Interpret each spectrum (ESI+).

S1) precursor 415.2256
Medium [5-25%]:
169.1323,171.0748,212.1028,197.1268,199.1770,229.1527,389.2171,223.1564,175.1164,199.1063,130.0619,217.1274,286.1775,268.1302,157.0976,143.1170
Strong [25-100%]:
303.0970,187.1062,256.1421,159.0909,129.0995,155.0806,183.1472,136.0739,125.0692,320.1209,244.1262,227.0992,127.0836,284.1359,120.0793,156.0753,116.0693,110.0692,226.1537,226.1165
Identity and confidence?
Low-mass fragments fit 159.0909 C10H11N2+, 116.0693 C5H10NO2+. Eluted at 4.0 min.

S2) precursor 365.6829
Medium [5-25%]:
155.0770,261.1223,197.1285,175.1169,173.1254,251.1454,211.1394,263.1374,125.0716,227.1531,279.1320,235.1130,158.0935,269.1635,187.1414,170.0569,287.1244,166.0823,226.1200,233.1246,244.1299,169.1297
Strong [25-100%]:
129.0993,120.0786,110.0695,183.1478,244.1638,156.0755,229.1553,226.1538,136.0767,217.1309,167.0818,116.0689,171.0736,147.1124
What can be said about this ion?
Low-mass fragments fit 156.0755 C6H10N3O2+, 147.1124 C6H15N2O2+. Eluted at 4.2 min.

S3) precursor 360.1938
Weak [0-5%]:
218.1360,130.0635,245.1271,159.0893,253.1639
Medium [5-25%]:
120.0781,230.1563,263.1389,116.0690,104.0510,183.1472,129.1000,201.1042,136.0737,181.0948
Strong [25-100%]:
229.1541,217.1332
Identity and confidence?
C16H30N3O4S+; most likely C16H29N3O4S as [M+H]+. No structure assigned. (p = 0.90). Eluted at 4.2 min.
Peak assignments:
  m/z 201.1042 C9H17N2OS+
  m/z 217.1332 C13H17N2O+
  m/z 229.1541 C11H21N2O3+
  m/z 245.1271 C14H17N2O2+
  m/z 263.1389 C14H19N2O3+
Ranked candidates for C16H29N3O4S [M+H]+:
  Met-Pro-Ile, CCC(C)C(NC(=O)C1CCCN1C(=O)C(N)CCSC)C(=O)O (0.26)
  Met-Pro-Leu, CSCCC(N)C(=O)N1CCCC1C(=O)NC(CC(C)C)C(=O)O (0.21)
  other (0.53)

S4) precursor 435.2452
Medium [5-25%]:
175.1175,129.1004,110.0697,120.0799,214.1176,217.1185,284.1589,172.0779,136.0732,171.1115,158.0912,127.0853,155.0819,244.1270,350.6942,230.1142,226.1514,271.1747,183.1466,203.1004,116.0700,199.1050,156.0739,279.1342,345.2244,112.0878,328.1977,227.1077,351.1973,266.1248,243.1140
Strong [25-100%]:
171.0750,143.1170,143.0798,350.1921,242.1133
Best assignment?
Low-mass fragments fit 158.0912 C6H12N3O2+, 120.0799 C8H10N+, 116.0700 C5H10NO2+. Eluted at 3.9 min.

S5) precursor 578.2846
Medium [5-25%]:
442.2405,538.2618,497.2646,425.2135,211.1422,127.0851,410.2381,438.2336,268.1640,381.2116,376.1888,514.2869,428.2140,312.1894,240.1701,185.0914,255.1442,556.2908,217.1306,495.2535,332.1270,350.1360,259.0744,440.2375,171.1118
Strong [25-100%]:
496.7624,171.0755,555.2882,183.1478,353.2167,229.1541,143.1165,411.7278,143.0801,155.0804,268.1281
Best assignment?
C24H44N5O9S+; most likely C24H43N5O9S as [M+H]+. No structure assigned. This scan alone may not settle the call. (p = 0.79). Eluted at 3.9 min.
Peak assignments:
  m/z 143.1165 C7H15N2O+
  m/z 155.0804 C7H11N2O2+
  m/z 171.0755 C7H11N2O3+
  m/z 171.1118 C8H15N2O2+
  m/z 183.1478 C10H19N2O+
  m/z 185.0914 C8H13N2O3+
  m/z 229.1541 C11H21N2O3+
  m/z 240.1701 C12H22N3O2+
  m/z 268.1281 C12H18N3O4+
  m/z 268.1640 C13H22N3O3+
  m/z 332.1270 C13H22N3O5S+
  m/z 350.1360 C13H24N3O6S+
  m/z 376.1888 C16H30N3O5S+
  m/z 438.2336 C20H32N5O6+
  m/z 440.2375 C21H34N3O7+
  m/z 538.2618 C22H42N4O9S+•

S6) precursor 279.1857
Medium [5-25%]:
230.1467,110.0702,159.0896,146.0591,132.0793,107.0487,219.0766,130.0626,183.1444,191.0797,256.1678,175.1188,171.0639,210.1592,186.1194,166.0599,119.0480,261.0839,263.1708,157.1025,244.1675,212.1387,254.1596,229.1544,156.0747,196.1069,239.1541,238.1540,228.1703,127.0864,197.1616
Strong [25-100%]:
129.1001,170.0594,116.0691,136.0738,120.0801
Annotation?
Low-mass fragments fit 120.0801 C8H10N+. Eluted at 3.9 min.

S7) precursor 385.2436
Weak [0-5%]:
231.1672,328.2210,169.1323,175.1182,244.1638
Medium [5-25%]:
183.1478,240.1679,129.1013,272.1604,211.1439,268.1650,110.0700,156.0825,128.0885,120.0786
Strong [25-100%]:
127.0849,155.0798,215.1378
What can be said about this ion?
C18H33N4O5+; most likely C18H32N4O5 as [M+H]+. No structure assigned. Eluted at 4.1 min.

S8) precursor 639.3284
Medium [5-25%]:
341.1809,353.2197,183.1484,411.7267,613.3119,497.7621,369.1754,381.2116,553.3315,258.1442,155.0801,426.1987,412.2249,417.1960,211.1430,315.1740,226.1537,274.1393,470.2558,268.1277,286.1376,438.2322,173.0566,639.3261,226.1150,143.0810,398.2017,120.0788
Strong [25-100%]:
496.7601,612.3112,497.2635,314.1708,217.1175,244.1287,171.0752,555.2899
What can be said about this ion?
Low-mass fragments fit 171.0752 C7H11N2O3+, 143.0810 C6H11N2O2+. Eluted at 4.1 min.

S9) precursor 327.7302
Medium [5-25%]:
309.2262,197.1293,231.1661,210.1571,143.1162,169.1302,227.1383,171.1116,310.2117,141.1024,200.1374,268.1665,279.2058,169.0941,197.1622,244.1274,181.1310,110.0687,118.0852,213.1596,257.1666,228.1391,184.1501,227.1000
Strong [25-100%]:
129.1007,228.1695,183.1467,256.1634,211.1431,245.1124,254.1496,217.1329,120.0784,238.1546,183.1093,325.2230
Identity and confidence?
Low-mass fragments fit 118.0852 C5H12NO2+. Eluted at 4.4 min.

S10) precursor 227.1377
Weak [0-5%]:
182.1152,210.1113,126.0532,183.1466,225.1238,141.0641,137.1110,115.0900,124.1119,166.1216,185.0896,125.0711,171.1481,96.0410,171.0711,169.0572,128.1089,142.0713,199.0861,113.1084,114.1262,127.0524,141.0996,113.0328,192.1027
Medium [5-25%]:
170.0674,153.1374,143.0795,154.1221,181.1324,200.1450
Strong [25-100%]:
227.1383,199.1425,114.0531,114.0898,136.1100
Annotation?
Composition C11H19N2O3+; not identified further. This scan alone may not settle the call. Eluted at 4.5 min.

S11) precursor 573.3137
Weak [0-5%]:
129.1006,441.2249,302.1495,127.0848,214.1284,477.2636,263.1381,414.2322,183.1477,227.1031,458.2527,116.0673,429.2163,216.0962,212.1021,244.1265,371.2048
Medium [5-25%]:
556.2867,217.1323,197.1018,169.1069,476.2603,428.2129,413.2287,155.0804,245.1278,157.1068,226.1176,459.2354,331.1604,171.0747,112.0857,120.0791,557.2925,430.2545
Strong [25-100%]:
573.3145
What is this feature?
[M+H]+ of C27H40N8O6; a weak lead is NC(N)=NCCCC(N)C(=O)NCC(=O)N1CCCC1C(=O)NC(Cc1ccccc1)C(=O)N1CCCC1C(=O)O or something close to it. Class: Polypeptides. (p = 0.51). Eluted at 4.1 min.
Peak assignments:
  m/z 112.0857 C5H10N3+
  m/z 155.0804 C7H11N2O2+
  m/z 169.1069 C7H13N4O+
  m/z 171.0747 C5H9N5O2+•
  m/z 183.1477 C10H19N2O+
  m/z 212.1021 C9H14N3O3+
  m/z 214.1284 C8H16N5O2+
  m/z 216.0962 C8H14N3O4+
  m/z 217.1323 C13H17N2O+
  m/z 226.1176 C10H16N3O3+
  m/z 244.1265 C8H16N6O3+•
  m/z 245.1278 C14H17N2O2+
  m/z 263.1381 C14H19N2O3+
  m/z 302.1495 C16H20N3O3+
  m/z 430.2545 C21H32N7O3+
  m/z 459.2354 C22H31N6O5+
  m/z 476.2603 C22H34N7O5+
  m/z 556.2867 C27H38N7O6+
  m/z 573.3145 C27H41N8O6+ precursor
Ranked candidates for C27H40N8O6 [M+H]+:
  NC(N)=NCCCC(N)C(=O)NCC(=O)N1CCCC1C(=O)NC(Cc1ccccc1)C(=O)N1CCCC1C(=O)O (0.11)
  other (0.89)

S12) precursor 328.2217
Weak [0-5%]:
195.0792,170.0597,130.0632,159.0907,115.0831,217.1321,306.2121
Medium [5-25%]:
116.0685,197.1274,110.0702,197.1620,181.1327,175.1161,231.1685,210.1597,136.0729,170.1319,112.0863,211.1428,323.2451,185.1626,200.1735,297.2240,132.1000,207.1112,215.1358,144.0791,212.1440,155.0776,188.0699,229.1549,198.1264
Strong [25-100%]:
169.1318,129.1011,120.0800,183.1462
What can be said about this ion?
Composition C16H30N3O4+; not identified further. This scan alone may not settle the call. Eluted at 4.2 min.

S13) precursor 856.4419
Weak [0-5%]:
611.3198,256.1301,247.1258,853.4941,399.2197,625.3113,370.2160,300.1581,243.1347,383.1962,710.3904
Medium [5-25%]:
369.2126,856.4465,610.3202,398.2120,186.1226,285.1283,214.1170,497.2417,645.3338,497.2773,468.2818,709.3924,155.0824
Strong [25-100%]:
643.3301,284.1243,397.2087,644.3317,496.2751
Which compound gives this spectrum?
C37H62N9O14+; most likely C37H61N9O14 as [M+H]+. No structure assigned. Class: Carboxylic acids and derivatives. (p = 0.85). Eluted at 4.3 min.
Peak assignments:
  m/z 186.1226 C8H16N3O2+
  m/z 214.1170 C9H16N3O3+
  m/z 256.1301 C12H14N7+
  m/z 856.4465 C37H62N9O14+ precursor
Ranked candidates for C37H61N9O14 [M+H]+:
  CCC(C)C(NC(=O)C(CCC(=O)O)NC(=O)CNC(=O)C1CCCN1C(=O)C(NC(=O)C(N)CC(N)=O)C(C)C)C(=O)NC(C(=O)NC(CCC(=O)O)C(=O)O)C(C)C (in silico) (0.07)
  CC(C)CC(NC(=O)C(CCC(=O)O)NC(=O)CNC(=O)C1CCCN1C(=O)C(NC(=O)C(N)CC(N)=O)C(C)C)C(=O)NC(C(=O)NC(CCC(=O)O)C(=O)O)C(C)C (in silico) (0.04)
  other (0.89)

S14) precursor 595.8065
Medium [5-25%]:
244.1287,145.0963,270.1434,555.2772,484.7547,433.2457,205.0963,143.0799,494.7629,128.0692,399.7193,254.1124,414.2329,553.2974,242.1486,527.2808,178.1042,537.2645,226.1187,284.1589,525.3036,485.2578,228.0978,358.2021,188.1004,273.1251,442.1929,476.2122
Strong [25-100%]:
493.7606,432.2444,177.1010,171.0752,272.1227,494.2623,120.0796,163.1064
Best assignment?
Low-mass fragments fit 171.0752 C7H11N2O3+, 163.1064 C6H15N2O3+, 145.0963 C6H13N2O2+, 120.0796 C8H10N+. Eluted at 4.1 min.

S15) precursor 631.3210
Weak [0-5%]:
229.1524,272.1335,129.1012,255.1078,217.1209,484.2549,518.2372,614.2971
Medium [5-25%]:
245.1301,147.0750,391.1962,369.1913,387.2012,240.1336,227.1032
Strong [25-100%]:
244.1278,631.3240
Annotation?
C26H47N8O8S+; most likely C26H46N8O8S as [M+H]+. No structure assigned. This scan alone may not settle the call. (p = 0.88). Eluted at 4.0 min.
Peak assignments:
  m/z 129.1012 C6H13N2O+
  m/z 240.1336 C11H18N3O3+
  m/z 244.1278 C10H18N3O4+
  m/z 631.3240 C26H47N8O8S+ precursor

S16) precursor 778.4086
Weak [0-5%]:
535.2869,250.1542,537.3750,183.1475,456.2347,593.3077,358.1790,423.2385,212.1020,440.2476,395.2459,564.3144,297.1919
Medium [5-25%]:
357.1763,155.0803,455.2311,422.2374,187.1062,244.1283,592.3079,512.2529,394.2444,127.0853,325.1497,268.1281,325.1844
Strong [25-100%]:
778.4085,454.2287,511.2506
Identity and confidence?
C35H56N9O11+; most likely C35H55N9O11 as [M+H]+. No structure assigned. (p = 0.71). Eluted at 4.0 min.
Peak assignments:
  m/z 127.0853 C6H11N2O+
  m/z 155.0803 C7H11N2O2+
  m/z 187.1062 C8H15N2O3+
  m/z 250.1542 C13H20N3O2+
  m/z 778.4085 C35H56N9O11+ precursor
Ranked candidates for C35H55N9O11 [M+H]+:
  CC(C)CC(NC(=O)C1CCCN1C(=O)CN)C(=O)NCC(=O)N1CCCC1C(=O)N1CC(O)CC1C(=O)NCC(=O)N1CCCC1C(=O)NC(C)C(=O)O (in silico) (0.11)
  other (0.89)

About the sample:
Organism or sample type: Cutibacterium acnes and Staphylococcus aureus
MS platform: maXis
Preparation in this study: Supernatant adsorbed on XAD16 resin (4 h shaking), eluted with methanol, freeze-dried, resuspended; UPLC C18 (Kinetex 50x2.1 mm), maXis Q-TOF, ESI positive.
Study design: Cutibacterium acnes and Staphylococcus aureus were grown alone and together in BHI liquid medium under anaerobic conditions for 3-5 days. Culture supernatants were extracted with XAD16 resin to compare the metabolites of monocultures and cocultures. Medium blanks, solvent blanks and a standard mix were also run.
Material: culture supernatant XAD16 extract
Strain: KPA171202 and JE2
Method: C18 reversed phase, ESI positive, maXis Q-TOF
Setting: anaerobic culture
Treatment: coculture
Medium: BHI liquid medium
Study: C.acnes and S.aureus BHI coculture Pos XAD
Tags: S. aureus, C. acnes, Coculture, skin microorganism
